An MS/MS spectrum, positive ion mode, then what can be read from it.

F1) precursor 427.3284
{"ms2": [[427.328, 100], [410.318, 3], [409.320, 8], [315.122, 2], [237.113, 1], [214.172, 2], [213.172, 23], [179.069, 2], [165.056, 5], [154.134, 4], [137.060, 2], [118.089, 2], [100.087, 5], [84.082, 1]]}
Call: Candidate ion formulas, none certain: C22H43N4O4+ (77% of fragment height). Neutral losses: H2O to 409.320. By mass alone: 118.089 C5H12NO2+, 84.082 C5H10N+. Elutes at 4.1 min.

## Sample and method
Organism or sample type: Ceratotherium simum simum
Mass spectrometer: maXis
Study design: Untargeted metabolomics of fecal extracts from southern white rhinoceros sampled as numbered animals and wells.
Material: feces
Method: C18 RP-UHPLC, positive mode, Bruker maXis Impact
Extract: methanol
Data set: SD Zoo - TheWilds - Maxis
